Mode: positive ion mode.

MsmsSpectrum(SpectrumId="S1", PrecursorCharge="1+", PrecursorMz=688.3448, msms=[(67.0544, 102, "C5H7+"), (79.0542, 124, "C6H7+"), (81.0698, 102, "C6H9+"), (86.0600, 208, "C4H8NO+"), (86.0963, 110, "C5H12N+"), (91.0541, 118, "C7H7+"), (93.0699, 105, "C7H9+"), (95.0862, 99, "C7H11+"), (119.0872, 80), (122.0599, 177, "C7H8NO+"), (131.0872, 86), (140.0707, 150, "C7H10NO2+"), (152.0704, 169, "C8H10NO2+"), (170.0832, 91), (184.0733, 1000, "C5H15NO4P+"), (188.0920, 173, "C8H14NO4+"), (385.2738, 381), (386.2775, 110)])
Assignment: [M+H]+ of C33H54NO12P; a weak lead is CCC=CCC=CCC=CCC=CCC=CCC=CCCC(=O)OC(CO)COP(=O)(O)OCCNCC1(O)OCC(O)C(O)C1O or something close to it. This scan alone may not settle the call. Elutes at 5.0 min.
Structure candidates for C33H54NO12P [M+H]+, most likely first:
- CCC=CCC=CCC=CCC=CCC=CCC=CCCC(=O)OCC(O)COP(=O)(O)OCCNCC1(O)OCC(O)C(O)C1O 0.26
- CCC=CCC=CCC=CCC=CCC=CCC=CCCC(=O)OC(CO)COP(=O)(O)OCCNCC1(O)OCC(O)C(O)C1O 0.21
- other 0.53

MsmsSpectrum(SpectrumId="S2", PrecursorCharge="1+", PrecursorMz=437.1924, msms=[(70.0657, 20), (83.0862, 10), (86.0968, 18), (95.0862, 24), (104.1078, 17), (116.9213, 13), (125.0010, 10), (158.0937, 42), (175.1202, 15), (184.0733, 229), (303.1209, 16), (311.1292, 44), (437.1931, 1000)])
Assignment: Fragments with one fitting formula: 104.1078 C5H14NO+, 95.0862 C7H11+, 86.0968 C5H12N+, 70.0657 C4H8N+. Ranked ion formulas (unconfirmed): C21H29N2O8+ (score 0.19, explains 90%). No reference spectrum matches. Elutes at 5.0 min.

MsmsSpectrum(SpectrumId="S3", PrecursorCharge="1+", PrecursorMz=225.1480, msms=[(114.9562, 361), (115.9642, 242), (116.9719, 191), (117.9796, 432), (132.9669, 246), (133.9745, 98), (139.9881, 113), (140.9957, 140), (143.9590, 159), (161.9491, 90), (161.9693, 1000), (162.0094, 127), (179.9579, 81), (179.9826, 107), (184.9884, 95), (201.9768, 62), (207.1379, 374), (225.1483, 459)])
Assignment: Ion formula probably C13H21O3+. This spectrum alone may not be enough to confirm it. Much of the strong signal is not assigned to this ion. Elutes at 5.0 min.

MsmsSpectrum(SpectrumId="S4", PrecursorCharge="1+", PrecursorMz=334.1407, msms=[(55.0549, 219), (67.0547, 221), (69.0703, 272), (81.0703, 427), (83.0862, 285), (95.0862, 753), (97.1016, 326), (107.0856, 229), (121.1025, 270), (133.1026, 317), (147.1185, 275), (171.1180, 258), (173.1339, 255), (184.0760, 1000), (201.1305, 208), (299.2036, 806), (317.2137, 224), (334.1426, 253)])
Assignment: Fragments with one fitting formula: 107.0856 C8H11+, 97.1016 C7H13+, 95.0862 C7H11+, 83.0862 C6H11+, 81.0703 C6H9+, 69.0703 C5H9+, 67.0547 C5H7+, 55.0549 C4H7+. No confident formula. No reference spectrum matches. Elutes at 5.0 min.

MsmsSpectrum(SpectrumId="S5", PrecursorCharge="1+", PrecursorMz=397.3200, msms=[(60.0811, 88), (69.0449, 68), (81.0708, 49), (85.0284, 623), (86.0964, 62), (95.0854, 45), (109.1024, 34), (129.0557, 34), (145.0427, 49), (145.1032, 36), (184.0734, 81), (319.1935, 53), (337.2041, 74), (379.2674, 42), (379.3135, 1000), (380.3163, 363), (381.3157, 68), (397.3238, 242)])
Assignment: Fragments with one fitting formula: 86.0964 C5H12N+, 85.0284 C4H5O2+, 69.0449 C3H5N2+, 60.0811 C3H10N+. Commonly read as 85.0284 (the acylcarnitine marker), though other structures fit. No confident formula. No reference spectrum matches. Elutes at 5.0 min.

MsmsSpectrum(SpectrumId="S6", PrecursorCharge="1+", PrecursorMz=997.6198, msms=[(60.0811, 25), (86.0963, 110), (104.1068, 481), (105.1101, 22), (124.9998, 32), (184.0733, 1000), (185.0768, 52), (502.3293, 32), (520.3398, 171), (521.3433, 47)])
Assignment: Fragments with one fitting formula: 104.1068 C5H14NO+, 86.0963 C5H12N+. Commonly read as 104.1068 (choline), though other structures fit. No confident formula. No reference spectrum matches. Elutes at 5.0 min.

MsmsSpectrum(SpectrumId="S7", PrecursorCharge="1+", PrecursorMz=1039.6677, msms=[(60.0811, 45, "C3H10N+"), (86.0963, 171, "C5H12N+"), (104.1068, 724, "C5H14NO+"), (105.1101, 37), (124.9997, 50, "C2H6O4P+"), (184.0731, 1000, "C5H15NO4P+"), (185.0766, 51), (502.3286, 29), (520.3395, 137), (521.3429, 39)])
Assignment: Ion formula probably C52H101N2O14P2+. Likely class: Glycerophospholipids. Elutes at 5.0 min.

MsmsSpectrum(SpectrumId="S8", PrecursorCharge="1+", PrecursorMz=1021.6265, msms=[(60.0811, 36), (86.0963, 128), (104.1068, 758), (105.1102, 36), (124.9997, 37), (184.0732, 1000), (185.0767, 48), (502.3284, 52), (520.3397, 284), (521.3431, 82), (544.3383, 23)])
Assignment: Fragments with one fitting formula: 104.1068 C5H14NO+, 86.0963 C5H12N+. Commonly read as 104.1068 (choline), though other structures fit. No confident formula. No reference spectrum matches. Elutes at 5.0 min.

MsmsSpectrum(SpectrumId="S9", PrecursorCharge="1+", PrecursorMz=780.5500, msms=[(60.0816, 26), (86.0964, 191, "C5H12N+"), (104.1068, 106, "C5H14NO+"), (125.0011, 41), (146.9817, 150, "C2H5NaO4P+"), (184.0504, 33), (184.0733, 1000), (185.0766, 45), (597.4930, 30)])
Assignment: Ion formula probably C42H80NNaO8P+. This scan alone may not settle the call. Elutes at 5.0 min.

MsmsSpectrum(SpectrumId="S10", PrecursorCharge="1+", PrecursorMz=566.3215, msms=[(60.0811, 56, "C3H10N+"), (86.0963, 229, "C5H12N+"), (104.1068, 1000, "C5H14NO+"), (124.9997, 68), (146.9816, 38), (184.0732, 845), (507.2480, 46, "C25H41NaO7P+ (C3H9N lost)"), (550.3285, 25)])
Assignment: Ion C28H50NNaO7P+, likely [M+Na]+ of C28H50NO7P; structure open. Likely class: Glycerophospholipids. Elutes at 5.0 min.

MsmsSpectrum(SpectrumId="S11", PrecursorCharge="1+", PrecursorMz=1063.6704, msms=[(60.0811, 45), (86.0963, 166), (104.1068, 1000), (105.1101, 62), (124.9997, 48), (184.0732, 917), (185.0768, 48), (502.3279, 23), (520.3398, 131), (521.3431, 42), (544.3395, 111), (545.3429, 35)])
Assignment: Fragments with one fitting formula: 104.1068 C5H14NO+, 86.0963 C5H12N+. Commonly read as 104.1068 (choline), though other structures fit. No confident formula. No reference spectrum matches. Elutes at 5.0 min.

MsmsSpectrum(SpectrumId="S12", PrecursorCharge="1+", PrecursorMz=1087.6719, msms=[(60.0811, 42, "C3H10N+"), (86.0963, 174, "C5H12N+"), (104.1068, 1000, "C5H14NO+"), (105.1101, 62), (124.9998, 44, "C2H6O4P+"), (146.9817, 26), (184.0732, 859, "C5H15NO4P+"), (185.0769, 41), (520.3395, 74), (544.3391, 100), (545.3434, 30), (568.3374, 47)])
Assignment: Ion formula probably C56H101N2O14P2+. Elutes at 5.0 min.

MsmsSpectrum(SpectrumId="S13", PrecursorCharge="1+", PrecursorMz=542.3211, msms=[(60.0811, 39), (86.0963, 195, "C5H12N+"), (104.1068, 1000, "C5H14NO+"), (105.1101, 22), (124.9998, 51, "C2H6O4P+"), (146.9817, 66), (184.0732, 749, "C5H15NO4P+"), (483.2479, 100, "C25H40O7P+ (C3H9N lost)"), (484.2515, 31), (526.3289, 31), (542.3219, 27, "C28H49NO7P+ (precursor)")])
Assignment: Likely the lipid LPC 20:5 (C28H48NO7P, [M+H]+). Elutes at 5.1 min.

MsmsSpectrum(SpectrumId="S14", PrecursorCharge="1+", PrecursorMz=1061.6500, msms=[(60.0815, 22), (86.0964, 260, "C5H12N+"), (104.1069, 1000, "C5H14NO+"), (105.1104, 42), (146.9817, 310, "C2H5NaO4P+"), (184.0733, 376), (313.2730, 62), (459.2480, 69), (483.2485, 125), (484.2504, 31), (507.2482, 68), (518.3216, 120), (519.3372, 24), (520.3413, 43), (542.3219, 97), (543.3249, 26), (544.3403, 28), (566.3326, 38)])
Assignment: Ion formula probably C52H100N2NaO14P2+. Elutes at 5.1 min.

MsmsSpectrum(SpectrumId="S15", PrecursorCharge="1+", PrecursorMz=830.5482, msms=[(86.0964, 154, "C5H12N+"), (104.1068, 1000, "C5H14NO+"), (105.1101, 52), (146.9817, 188, "C2H5NaO4P+"), (184.0732, 176), (313.2725, 84, "C19H37O3+"), (314.2769, 22), (459.2477, 413), (460.2514, 117), (518.3217, 452), (519.3246, 151)])
Assignment: [M+Na]+ of C42H82NO11P; a weak lead is CCCCCCCCCCCCCCCC(=O)OCC(COP(=O)([O-])OCC[N+](C)(C)C)OC(=O)CCCCCCCC1OOC(CCCCCCCC)O1 or something close to it. Elutes at 5.1 min.
Structure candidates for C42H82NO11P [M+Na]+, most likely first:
- CCCCCCCCCCCCCCCC(=O)OCC(COP(=O)([O-])OCC[N+](C)(C)C)OC(=O)CCCCCCCC1OOC(CCCCCCCC)O1 0.38
- other 0.62

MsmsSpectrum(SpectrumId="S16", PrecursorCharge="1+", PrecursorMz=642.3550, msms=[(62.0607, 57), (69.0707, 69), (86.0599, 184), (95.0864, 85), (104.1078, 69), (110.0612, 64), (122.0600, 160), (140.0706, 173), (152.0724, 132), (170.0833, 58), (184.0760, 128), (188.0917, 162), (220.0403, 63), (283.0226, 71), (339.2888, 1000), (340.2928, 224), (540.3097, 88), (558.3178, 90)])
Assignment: Fragments with one fitting formula: 104.1078 C5H14NO+, 95.0864 C7H11+, 86.0599 C4H8NO+, 69.0707 C5H9+, 62.0607 C2H8NO+. No confident formula. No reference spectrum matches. Elutes at 5.1 min.

MsmsSpectrum(SpectrumId="S17", PrecursorCharge="1+", PrecursorMz=528.3100, msms=[(57.0706, 59, "C4H9+"), (62.0609, 119, "C2H8NO+"), (67.0549, 179, "C5H7+"), (69.0705, 53, "C5H9+"), (79.0550, 116, "C6H7+"), (81.0705, 168, "C6H9+"), (86.0963, 334, "C5H12N+"), (91.0546, 59, "C7H7+"), (93.0706, 173, "C7H9+"), (95.0863, 125, "C7H11+"), (104.1069, 1000, "C5H14NO+"), (105.0704, 93, "C8H9+"), (107.0861, 93, "C8H11+"), (131.0864, 56, "C10H11+"), (184.0734, 391, "C5H15NO4P+"), (387.2895, 435, "C25H39O3+"), (388.2991, 174, "C21H43NO3P+"), (478.3349, 62)])
Assignment: Ion formula probably C27H47NO7P+. Elutes at 5.1 min.

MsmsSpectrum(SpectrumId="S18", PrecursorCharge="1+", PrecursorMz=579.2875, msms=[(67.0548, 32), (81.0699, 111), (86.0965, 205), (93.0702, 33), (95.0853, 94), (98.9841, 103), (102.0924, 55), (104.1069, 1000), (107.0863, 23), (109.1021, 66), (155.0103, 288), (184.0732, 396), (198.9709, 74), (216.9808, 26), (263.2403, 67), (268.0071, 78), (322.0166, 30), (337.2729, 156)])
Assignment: Fragments with one fitting formula: 109.1021 C8H13+, 104.1069 C5H14NO+, 102.0924 C5H12NO+, 95.0853 C7H11+, 86.0965 C5H12N+, 81.0699 C6H9+. Commonly read as 104.1069 (choline), though other structures fit. No confident formula. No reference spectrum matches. Elutes at 5.1 min.

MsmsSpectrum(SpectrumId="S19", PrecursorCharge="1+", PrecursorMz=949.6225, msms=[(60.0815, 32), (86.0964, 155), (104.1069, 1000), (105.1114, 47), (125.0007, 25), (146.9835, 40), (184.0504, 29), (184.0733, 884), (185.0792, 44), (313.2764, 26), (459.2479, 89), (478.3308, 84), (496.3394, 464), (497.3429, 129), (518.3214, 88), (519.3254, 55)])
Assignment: Fragments with one fitting formula: 104.1069 C5H14NO+, 86.0964 C5H12N+. Commonly read as 104.1069 (choline), though other structures fit. No confident formula. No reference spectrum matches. Elutes at 5.1 min.

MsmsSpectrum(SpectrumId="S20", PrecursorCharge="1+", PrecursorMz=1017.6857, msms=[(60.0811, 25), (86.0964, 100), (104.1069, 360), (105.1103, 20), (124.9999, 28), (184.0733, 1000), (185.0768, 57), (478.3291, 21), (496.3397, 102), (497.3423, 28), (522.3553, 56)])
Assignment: Fragments with one fitting formula: 104.1069 C5H14NO+, 86.0964 C5H12N+. Commonly read as 104.1069 (choline), though other structures fit. No confident formula. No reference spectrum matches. Elutes at 5.1 min.

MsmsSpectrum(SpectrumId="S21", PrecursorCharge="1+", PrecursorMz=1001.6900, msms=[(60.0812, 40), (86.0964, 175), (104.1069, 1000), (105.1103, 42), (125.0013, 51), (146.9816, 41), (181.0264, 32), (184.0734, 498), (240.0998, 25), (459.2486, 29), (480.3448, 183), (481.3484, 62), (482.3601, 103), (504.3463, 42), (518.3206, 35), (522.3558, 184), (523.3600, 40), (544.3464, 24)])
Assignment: Fragments with one fitting formula: 104.1069 C5H14NO+, 86.0964 C5H12N+. Commonly read as 104.1069 (choline), though other structures fit. No confident formula. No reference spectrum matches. Elutes at 5.2 min.

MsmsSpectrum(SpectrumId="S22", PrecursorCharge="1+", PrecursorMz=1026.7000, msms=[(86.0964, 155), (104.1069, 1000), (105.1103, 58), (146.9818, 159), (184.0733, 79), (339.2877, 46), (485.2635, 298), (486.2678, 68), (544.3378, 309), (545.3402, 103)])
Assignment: Fragments with one fitting formula: 104.1069 C5H14NO+, 86.0964 C5H12N+. Commonly read as 104.1069 (choline), though other structures fit. No confident formula. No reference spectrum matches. Elutes at 5.2 min.

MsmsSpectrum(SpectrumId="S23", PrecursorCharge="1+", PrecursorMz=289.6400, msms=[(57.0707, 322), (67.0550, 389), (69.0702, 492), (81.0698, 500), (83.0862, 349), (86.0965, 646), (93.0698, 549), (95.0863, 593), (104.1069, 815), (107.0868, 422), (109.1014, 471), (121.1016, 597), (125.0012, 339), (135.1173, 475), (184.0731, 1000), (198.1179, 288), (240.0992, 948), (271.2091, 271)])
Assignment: Fragments with one fitting formula: 86.0965 C5H12N+, 83.0862 C6H11+, 81.0698 C6H9+, 69.0702 C5H9+, 67.0550 C5H7+, 57.0707 C4H9+. No confident formula. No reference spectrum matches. Elutes at 5.2 min.

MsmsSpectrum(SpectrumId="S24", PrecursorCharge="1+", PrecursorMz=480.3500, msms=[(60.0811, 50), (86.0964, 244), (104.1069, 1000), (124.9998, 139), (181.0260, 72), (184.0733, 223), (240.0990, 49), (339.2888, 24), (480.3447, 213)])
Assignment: Fragments with one fitting formula: 104.1069 C5H14NO+, 86.0964 C5H12N+. Commonly read as 104.1069 (choline), though other structures fit. No confident formula. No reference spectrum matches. Elutes at 5.2 min.

MsmsSpectrum(SpectrumId="S25", PrecursorCharge="1+", PrecursorMz=504.3426, msms=[(62.0608, 66, "C2H8NO+"), (81.0707, 53, "C6H9+"), (86.0964, 308, "C5H12N+"), (89.0603, 36), (95.0854, 75, "C7H11+"), (104.1069, 1000, "C5H14NO+"), (105.1113, 59), (109.1020, 21), (124.9998, 82), (146.9832, 49, "C4H4O4P+"), (184.0732, 130), (365.3047, 155), (445.2689, 599, "C21H43NaO6P+ (C3H9N lost)"), (446.2722, 175), (487.3469, 46), (504.3426, 248, "C24H52NNaO6P+ (precursor)")])
Assignment: Tentatively the lipid LPC O-16:0 (C24H52NO6P, [M+Na]+). Elutes at 5.2 min.

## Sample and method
Source: Homo sapiens
Instrument: Q Exactive
Preparation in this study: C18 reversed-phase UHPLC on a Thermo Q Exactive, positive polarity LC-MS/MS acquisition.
Method: C18 RP-UHPLC, positive mode, Q Exactive
Material: blood plasma
Study: ONR HumanStudy
